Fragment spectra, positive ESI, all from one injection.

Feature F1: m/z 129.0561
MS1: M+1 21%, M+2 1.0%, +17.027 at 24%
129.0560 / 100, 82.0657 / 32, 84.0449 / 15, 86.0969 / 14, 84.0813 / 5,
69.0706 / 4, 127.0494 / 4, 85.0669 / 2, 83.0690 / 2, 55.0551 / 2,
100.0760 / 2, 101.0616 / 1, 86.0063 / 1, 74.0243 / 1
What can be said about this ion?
Fragments with one fitting formula: 69.0706 C5H9+. Retention 4.3 min. Energy setting: 30.

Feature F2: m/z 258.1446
70.0658 / 100 C4H8N+, 213.1229 / 97 C10H17N2O3+, 113.0711 / 90 C5H9N2O+, 84.0813 / 86 C5H10N+, 123.0791 / 70 C6H9N3+•,
222.0757 / 66, 195.1126 / 61 C10H15N2O2+, 141.0657 / 60 C6H9N2O2+, 180.0653 / 59 C9H10NO3+, 151.9832 / 55,
215.1387 / 55 C10H19N2O3+, 212.1180 / 52, 116.0708 / 51 C5H10NO2+, 185.1071 / 45
Identity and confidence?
Best ion formula, uncertain: C11H20N3O4+. Likely class: Carboxylic acids and derivatives. The spectrum may be mixed. Retention 4.2 min. Energy setting: 30.

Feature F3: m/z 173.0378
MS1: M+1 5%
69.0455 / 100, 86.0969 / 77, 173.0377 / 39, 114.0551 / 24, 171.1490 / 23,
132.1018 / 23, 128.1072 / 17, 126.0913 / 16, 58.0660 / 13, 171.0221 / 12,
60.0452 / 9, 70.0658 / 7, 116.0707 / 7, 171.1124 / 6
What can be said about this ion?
Ion formula C6H9N2O2S+; adduct and structure open. Another ion of the same compound would help confirm this. Retention 4.3 min. Energy setting: 30.

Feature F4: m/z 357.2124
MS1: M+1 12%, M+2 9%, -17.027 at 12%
86.0969 / 100 C5H12N+, 118.0864 / 84 C5H12NO2+, 116.0708 / 54 C5H10NO2+, 72.0815 / 45 C4H10N+, 70.0658 / 42 C4H8N+,
77.0707 / 38 C2H9N2O+, 131.1178 / 23 C6H15N2O+, 129.1022 / 21 C6H13N2O+, 211.1074 / 20 C10H15N2O3+, 84.0813 / 16 C5H10N+,
132.1019 / 13 C6H14NO2+, 181.0969 / 12 C9H13N2O2+, 209.0919 / 11 C10H13N2O3+, 183.1488 / 10 C10H19N2O+
Annotation?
Tentatively Gln-Leu-Pro, CC(C)CC(NC(=O)C(N)CCC(N)=O)C(=O)N1CCCC1C(=O)O or a related isomer (C16H28N4O5, [M+H]+). Likely class: Carboxylic acids and derivatives. Retention 4.2 min. Energy setting: 30.

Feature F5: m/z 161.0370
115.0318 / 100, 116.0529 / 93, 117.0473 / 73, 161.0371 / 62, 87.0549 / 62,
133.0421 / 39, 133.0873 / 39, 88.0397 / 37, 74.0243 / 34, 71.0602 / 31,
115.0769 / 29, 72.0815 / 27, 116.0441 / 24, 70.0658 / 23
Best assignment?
Neutral losses: CO to 133.0421, CO2 to 117.0473, CH2O2 to 115.0318. Fragments with one fitting formula: 88.0397 C3H6NO2+, 87.0549 C3H7N2O+, 74.0243 C2H4NO2+, 71.0602 C3H7N2+, 70.0658 C4H8N+. Possible markers: 70.0658 (proline immonium). Retention 4.2 min. Energy setting: 30.

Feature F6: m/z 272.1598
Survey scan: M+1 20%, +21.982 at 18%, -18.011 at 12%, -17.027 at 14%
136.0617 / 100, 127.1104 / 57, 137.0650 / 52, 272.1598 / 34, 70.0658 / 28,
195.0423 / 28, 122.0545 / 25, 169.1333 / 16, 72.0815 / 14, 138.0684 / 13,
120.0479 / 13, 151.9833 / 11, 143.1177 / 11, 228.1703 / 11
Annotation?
Neutral losses: CO2 to 228.1703, C5H7NO3 to 143.1177. Fragments with one fitting formula: 143.1177 C7H15N2O+, 136.0617 C5H6N5+, 72.0815 C4H10N+, 70.0658 C4H8N+. Possible markers: 136.0617 (protonated adenine), 70.0658 (proline immonium). Retention 4.3 min. Energy setting: 30.

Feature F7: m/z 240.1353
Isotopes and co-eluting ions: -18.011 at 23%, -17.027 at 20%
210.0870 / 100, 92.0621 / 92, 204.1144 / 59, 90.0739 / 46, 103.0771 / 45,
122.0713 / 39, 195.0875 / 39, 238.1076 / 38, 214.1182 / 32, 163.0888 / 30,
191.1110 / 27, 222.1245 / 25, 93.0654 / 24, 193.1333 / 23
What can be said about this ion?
Neutral losses: H2O to 222.1245, 2 H2O to 204.1144. Fragments with one fitting formula: 122.0713 C6H8N3+. Retention 4.2 min. Energy setting: 30.

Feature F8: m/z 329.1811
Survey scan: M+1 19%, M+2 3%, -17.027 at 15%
186.1235 / 100 C8H16N3O2+, 161.1051 / 94, 116.0708 / 45 C5H10NO2+, 160.1023 / 30, 72.0815 / 29 C4H10N+,
86.0969 / 22 C5H12N+, 169.0969 / 20 C8H13N2O2+, 199.0711 / 14 C8H11N2O4+, 159.0988 / 13, 141.1021 / 11 C7H13N2O+,
118.0864 / 9 C5H12NO2+, 70.0658 / 9 C4H8N+, 187.1269 / 8, 214.1183 / 7 C9H16N3O3+
What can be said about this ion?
Tentatively Asn-Val-Pro, CC(C)C(NC(=O)C(N)CC(N)=O)C(=O)N1CCCC1C(=O)O or a related isomer (C14H24N4O5, [M+H]+). Likely class: Carboxylic acids and derivatives. This scan alone may not settle the call. Retention 4.3 min. Energy setting: 30.
Possible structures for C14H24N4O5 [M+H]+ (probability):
  0.62 Asn-Val-Pro, CC(C)C(NC(=O)C(N)CC(N)=O)C(=O)N1CCCC1C(=O)O
  0.38 not listed

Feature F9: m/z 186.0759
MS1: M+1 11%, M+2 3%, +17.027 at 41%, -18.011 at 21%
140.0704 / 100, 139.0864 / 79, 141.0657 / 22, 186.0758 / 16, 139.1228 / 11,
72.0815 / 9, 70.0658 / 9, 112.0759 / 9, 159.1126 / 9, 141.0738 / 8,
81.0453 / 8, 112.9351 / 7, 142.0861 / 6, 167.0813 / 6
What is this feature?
Ion formula C8H12NO4+; adduct and structure open. Retention 4.3 min. Energy setting: 30.

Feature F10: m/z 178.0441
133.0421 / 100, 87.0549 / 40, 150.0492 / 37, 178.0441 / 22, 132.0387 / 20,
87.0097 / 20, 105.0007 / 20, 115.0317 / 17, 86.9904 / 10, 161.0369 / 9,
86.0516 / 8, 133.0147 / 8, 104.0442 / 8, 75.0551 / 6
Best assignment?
Ion formula C6H10NO3S+; adduct and structure open. What was isolated is the M+2 isotope of that ion. Retention 4.2 min. Energy setting: 30.

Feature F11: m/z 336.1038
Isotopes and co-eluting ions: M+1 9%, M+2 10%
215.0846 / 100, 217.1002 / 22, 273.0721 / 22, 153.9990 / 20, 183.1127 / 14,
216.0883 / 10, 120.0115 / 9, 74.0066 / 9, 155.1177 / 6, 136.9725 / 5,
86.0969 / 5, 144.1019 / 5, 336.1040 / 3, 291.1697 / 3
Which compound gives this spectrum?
Candidate ion formulas, none certain: C12H22N3O4S2+ 0.78. If right, neutral C12H21N3O4S2, [M+H]+. Assuming C12H22N3O4S2+: main product ions: 273.0721 C11H17N2O2S2+, 217.1002 C9H17N2O2S+, 215.0846 C9H15N2O2S+, 183.1127 C9H15N2O2+, 155.1177 C8H15N2O+, 153.9990 C3H8NO2S2+, 144.1019 C7H14NO2+, 136.9725 C3H5O2S2+, 120.0115 C3H6NO2S+, 86.0969 C5H12N+, 74.0066 C2H4NS+. Retention 4.3 min. Energy setting: 30.

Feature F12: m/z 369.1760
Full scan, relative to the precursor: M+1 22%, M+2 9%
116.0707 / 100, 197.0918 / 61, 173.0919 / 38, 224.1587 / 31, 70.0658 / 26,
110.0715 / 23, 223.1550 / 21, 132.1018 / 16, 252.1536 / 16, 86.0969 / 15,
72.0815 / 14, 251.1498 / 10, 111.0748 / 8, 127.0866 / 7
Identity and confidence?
Fragments with one fitting formula: 173.0919 C7H13N2O3+, 132.1018 C6H14NO2+, 127.0866 C6H11N2O+, 116.0707 C5H10NO2+, 110.0715 C5H8N3+, 86.0969 C5H12N+, 72.0815 C4H10N+, 70.0658 C4H8N+. Possible markers: 110.0715 (histidine immonium), 70.0658 (proline immonium). Candidate ion formulas, none certain: C16H25N4O6+ 0.31. Retention 4.2 min. Energy setting: 30.

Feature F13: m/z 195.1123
195.1126 / 100 C10H15N2O2+ precursor, 125.0710 / 45 C6H9N2O+, 72.0815 / 26 C4H10N+, 153.0657 / 18 C7H9N2O2+, 147.0940 / 17,
167.0815 / 15 C8H11N2O2+, 167.0925 / 15, 151.1228 / 14 C9H15N2+, 119.0808 / 12 C4H11N2O2+, 121.0761 / 10 C7H9N2+,
123.0111 / 9, 70.0659 / 9 C4H8N+, 193.0970 / 8, 118.0774 / 8 C9H10+•
What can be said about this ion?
Best ion formula, uncertain: C10H15N2O2+. The spectrum may be mixed. Retention 4.2 min. Energy setting: 30.

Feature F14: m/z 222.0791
86.0605 / 100 C4H8NO+, 120.0479 / 42 C4H10NOS+, 102.0286 / 41, 103.0393 / 40 C4H7O3+, 117.1119 / 34,
163.0421 / 31 C6H11O3S+, 222.0758 / 14, 146.0632 / 14 C6H12NOS+, 103.0771 / 13, 110.0715 / 13,
121.0874 / 11, 199.0863 / 10, 176.0710 / 10, 204.1142 / 9
What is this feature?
Best ion formula, uncertain: C8H16NO4S+. The spectrum may be mixed. Retention 4.2 min. Energy setting: 30.

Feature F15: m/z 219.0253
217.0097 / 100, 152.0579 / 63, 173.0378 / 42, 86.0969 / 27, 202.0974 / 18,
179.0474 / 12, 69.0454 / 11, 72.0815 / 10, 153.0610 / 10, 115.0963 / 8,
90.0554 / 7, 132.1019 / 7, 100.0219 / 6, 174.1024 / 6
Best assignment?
Candidate ion formulas, none certain: C7H11N2O2S2+ 0.88. If right, neutral C7H10N2O2S2, [M+H]+. Assuming C7H11N2O2S2+: fragment formulas: 173.0378 C6H9N2O2S+, 100.0219 C4H6NS+, 90.0554 C3H8NO2+, 72.0815 C4H10N+, 69.0454 C3H5N2+. The spectrum may be mixed. Retention 4.2 min. Energy setting: 30.

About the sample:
Species: Mus musculus gut microbiota
Mass spectrometer: Thermo Q Exactive Orbitrap
Study design: Fecal microbiota from mice were cultured anaerobically with 13C-labelled inulin or 13C-cellulose to trace fiber-derived metabolites. The design pairs each mouse sample across the two fibers, and the culture medium was analysed by stable isotope-resolved metabolomics.
Sample: material: culture medium of fecal microbiota; treatment: 13C-inulin; time: 24 h; method: HILIC positive mode; dose: 4 g/L
Data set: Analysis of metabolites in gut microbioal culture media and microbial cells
